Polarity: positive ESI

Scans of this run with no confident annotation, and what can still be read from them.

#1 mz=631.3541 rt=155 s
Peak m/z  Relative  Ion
87.044  25  C4H7O2+
89.059  71  C4H9O2+
99.044  24  C5H7O2+
111.042  16
133.085  100  C6H13O3+
155.068  36
177.111  31  C8H17O4+
349.190  17
629.321  31
631.354  29  C28H55O15+ (precursor)
Tentative composition C28H55O15+. This ion alone may not settle the call.

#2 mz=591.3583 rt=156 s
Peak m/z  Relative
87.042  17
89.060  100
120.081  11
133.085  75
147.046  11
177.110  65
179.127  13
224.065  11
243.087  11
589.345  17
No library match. No confident formula. Fragments with one fitting formula: 120.081 C8H10N+, 89.060 C4H9O2+.

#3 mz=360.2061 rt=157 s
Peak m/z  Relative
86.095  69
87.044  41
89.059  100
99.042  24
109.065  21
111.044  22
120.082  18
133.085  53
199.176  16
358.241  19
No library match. No confident formula. Fragments with one fitting formula: 109.065 C7H9O+, 89.059 C4H9O2+, 87.044 C4H7O2+.

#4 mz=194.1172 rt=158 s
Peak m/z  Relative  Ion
105.070  21  C8H9+ loss of C3H7NO2
107.049  28  C7H7O+ loss of C4H9NO
133.064  100  C9H9O+ loss of C2H7NO
134.066  31
138.126  21
148.074  40  C9H10NO+ loss of C2H6O
166.123  21  C10H16NO+ loss of CO
175.075  33
176.072  27
194.117  89  C11H16NO2+ (precursor)
C11H16NO2+; most likely C11H15NO2 as [M+H]+. No structure assigned.

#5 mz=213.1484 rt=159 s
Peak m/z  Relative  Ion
79.053  9  C6H7+ loss of C6H14O3
81.034  11  C5H5O+ loss of C7H16O2
83.083  5
91.054  10  C7H7+ loss of C5H14O3
109.101  7  C8H13+ loss of C4H8O3
121.065  6
159.118  6
195.137  100  C12H19O2+ loss of H2O
196.142  21
213.148  7  C12H21O3+ (precursor)
C12H21O3+; most likely C12H20O3 as [M+H]+. No structure assigned.

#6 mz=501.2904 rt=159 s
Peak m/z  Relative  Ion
89.059  100  C4H9O2+
107.069  10  C4H11O3+
111.042  23
113.058  10
133.086  38  C6H13O3+
177.112  22  C8H17O4+
199.097  20  C10H15O4+
287.146  11
498.253  20
498.761  18
Tentative composition C22H45O12+. A better scan would help confirm this.

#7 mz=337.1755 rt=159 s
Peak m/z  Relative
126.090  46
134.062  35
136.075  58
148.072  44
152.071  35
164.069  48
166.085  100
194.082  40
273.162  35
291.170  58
C17H25N2O5+; most likely C17H24N2O5 as [M+H]+. No structure assigned.

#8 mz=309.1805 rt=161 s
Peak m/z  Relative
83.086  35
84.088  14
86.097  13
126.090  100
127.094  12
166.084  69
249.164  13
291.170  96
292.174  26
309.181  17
Tentative composition C16H25N2O4+.

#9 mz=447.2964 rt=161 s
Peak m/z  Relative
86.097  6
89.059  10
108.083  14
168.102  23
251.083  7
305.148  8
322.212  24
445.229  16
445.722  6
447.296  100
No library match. No confident formula. Fragments with one fitting formula: 168.102 C9H14NO2+, 89.059 C4H9O2+, 86.097 C5H12N+.

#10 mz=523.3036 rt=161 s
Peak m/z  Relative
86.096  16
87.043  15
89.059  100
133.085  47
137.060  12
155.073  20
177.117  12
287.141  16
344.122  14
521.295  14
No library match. No confident formula. Fragments with one fitting formula: 89.059 C4H9O2+, 87.043 C4H7O2+, 86.096 C5H12N+.

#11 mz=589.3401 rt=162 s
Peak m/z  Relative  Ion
87.044  21  C4H7O2+
89.060  100  C4H9O2+
133.085  79  C6H13O3+
137.059  12  C8H9O2+
155.068  11
177.112  33  C8H17O4+
195.122  11  C8H19O5+
586.304  65
586.806  33
587.300  14
Tentative composition C26H53O14+. A better scan would help confirm this.

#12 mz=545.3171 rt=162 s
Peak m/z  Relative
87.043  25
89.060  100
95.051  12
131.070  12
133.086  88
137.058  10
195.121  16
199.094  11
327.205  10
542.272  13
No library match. No confident formula. Fragments with one fitting formula: 133.086 C6H13O3+, 89.060 C4H9O2+, 87.043 C4H7O2+.

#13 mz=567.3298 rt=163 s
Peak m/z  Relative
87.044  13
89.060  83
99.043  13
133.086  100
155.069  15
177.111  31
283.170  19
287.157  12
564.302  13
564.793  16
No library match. No confident formula. Fragments with one fitting formula: 133.086 C6H13O3+, 89.060 C4H9O2+, 87.044 C4H7O2+.

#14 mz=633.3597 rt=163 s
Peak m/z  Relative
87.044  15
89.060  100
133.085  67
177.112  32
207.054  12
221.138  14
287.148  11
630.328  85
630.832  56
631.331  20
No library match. No confident formula. Fragments with one fitting formula: 89.060 C4H9O2+, 87.044 C4H7O2+.

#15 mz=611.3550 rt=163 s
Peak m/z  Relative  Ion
87.045  17
89.059  100
133.085  86
155.069  11  C8H11O3+
177.111  39
239.148  12  C10H23O6+
243.121  11  C12H19O5+
283.175  10  C12H27O7+
608.316  22
608.818  14
Tentative composition C34H52NaO8+. A better scan would help confirm this.

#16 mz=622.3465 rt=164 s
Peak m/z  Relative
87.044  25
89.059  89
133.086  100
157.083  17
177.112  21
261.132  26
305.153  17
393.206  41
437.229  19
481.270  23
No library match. No confident formula. Fragments with one fitting formula: 133.086 C6H13O3+, 89.059 C4H9O2+, 87.044 C4H7O2+.

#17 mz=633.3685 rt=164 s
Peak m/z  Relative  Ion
87.044  21  C4H7O2+
89.059  100  C4H9O2+
133.085  88  C6H13O3+
177.111  38
239.149  11  C10H23O6+
243.123  11  C12H19O5+
283.175  16  C12H27O7+
287.149  12  C14H23O6+
630.331  23
630.830  15
[M+H]+ of C28H56O15; best candidate, uncertain: COC(=O)CCOCCOCCOCCOCCOCCOCCOCCOCCOCCOCCOCCOCCO. A better scan would help confirm this.
Chance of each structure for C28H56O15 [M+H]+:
  0.62 COC(=O)CCOCCOCCOCCOCCOCCOCCOCCOCCOCCOCCOCCOCCO
  0.38 something else

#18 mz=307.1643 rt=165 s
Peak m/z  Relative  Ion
95.086  21  C7H11+
108.044  32  C6H6NO+ loss of C10H17NO3
122.058  86
138.090  38  C8H12NO+ loss of C8H11NO3
150.053  45
164.070  33  C9H10NO2+ loss of C7H13NO2
202.123  25  C13H16NO+ loss of C3H7NO3
289.154  100  C16H21N2O3+ loss of H2O
290.148  41
307.162  24  C16H23N2O4+ (precursor)
C16H23N2O4+; most likely C16H22N2O4 as [M+H]+. No structure assigned.

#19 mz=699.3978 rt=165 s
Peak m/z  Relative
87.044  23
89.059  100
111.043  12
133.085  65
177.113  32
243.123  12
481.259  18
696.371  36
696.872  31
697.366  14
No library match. No confident formula. Fragments with one fitting formula: 89.059 C4H9O2+, 87.044 C4H7O2+.

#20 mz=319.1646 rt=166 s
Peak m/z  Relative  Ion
132.080  19  C9H10N+ loss of C8H13NO4
134.056  30
148.076  100  C9H10NO+ loss of C8H13NO3
149.081  35
166.086  81  C9H12NO2+ loss of C8H11NO2
176.072  21
194.083  60
273.157  22
301.152  34  C17H21N2O3+ loss of H2O
302.106  22
C17H23N2O4+; most likely C17H22N2O4 as [M+H]+. No structure assigned.

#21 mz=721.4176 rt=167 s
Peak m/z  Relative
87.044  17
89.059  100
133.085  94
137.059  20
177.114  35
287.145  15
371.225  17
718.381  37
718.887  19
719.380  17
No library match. No confident formula. Fragments with one fitting formula: 89.059 C4H9O2+, 87.044 C4H7O2+.

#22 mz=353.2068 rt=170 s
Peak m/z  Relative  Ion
126.090  3
136.076  41  C8H10NO+
137.077  4
156.101  4
164.070  100  C9H10NO2+ loss of C9H19NO3
165.073  9
182.080  77  C9H12NO3+ loss of C9H17NO2
183.085  9
289.154  12  C16H21N2O3+ loss of C2H8O2
307.165  3
Tentative composition C18H29N2O5+.

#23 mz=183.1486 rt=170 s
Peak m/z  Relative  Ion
85.063  3
136.075  11
137.079  2
156.138  100  C9H18NO+ loss of HCN
157.143  9
164.071  33
165.074  7
183.148  67  C10H19N2O+ (precursor)
C10H19N2O+; most likely C10H18N2O as [M+H]+. No structure assigned. A better scan would help confirm this.

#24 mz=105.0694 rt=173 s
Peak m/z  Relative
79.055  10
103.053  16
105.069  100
Ion formula C8H9+; adduct and structure open.

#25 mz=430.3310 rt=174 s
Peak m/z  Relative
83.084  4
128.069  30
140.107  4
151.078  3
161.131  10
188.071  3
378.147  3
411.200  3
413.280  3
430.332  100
Tentative composition C27H44NO3+.

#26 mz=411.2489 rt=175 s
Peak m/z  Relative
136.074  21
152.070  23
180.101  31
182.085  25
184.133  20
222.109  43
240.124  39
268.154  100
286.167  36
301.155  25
Tentative composition C21H35N2O6+. A better scan would help confirm this.

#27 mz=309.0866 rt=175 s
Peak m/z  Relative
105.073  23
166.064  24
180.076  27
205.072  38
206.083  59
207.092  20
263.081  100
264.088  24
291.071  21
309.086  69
C17H13N2O4+; most likely C17H12N2O4 as [M+H]+. No structure assigned.

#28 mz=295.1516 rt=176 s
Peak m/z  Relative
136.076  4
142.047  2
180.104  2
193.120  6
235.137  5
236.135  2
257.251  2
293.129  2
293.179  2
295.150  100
Tentative composition C14H24NaO5+. This ion alone may not settle the call.

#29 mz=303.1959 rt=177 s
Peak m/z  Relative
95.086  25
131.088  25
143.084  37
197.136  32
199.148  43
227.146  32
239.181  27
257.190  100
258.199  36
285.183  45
Ion formula C19H27O3+; adduct and structure open. Much of the strong signal is not assigned to this ion.

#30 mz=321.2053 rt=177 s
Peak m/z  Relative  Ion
81.071  34  C6H9+
117.070  53  C9H9+
143.086  29  C11H11+ loss of C8H18O4
159.115  36
199.148  38  C15H19+ loss of C4H10O4
239.178  57  C18H23+ loss of CH6O4
257.189  100  C18H25O+ loss of CH2O2 + H2O
258.195  48
285.183  55
303.194  41  C19H27O3+ loss of H2O
C19H29O4+; most likely C19H28O4 as [M+H]+. No structure assigned.
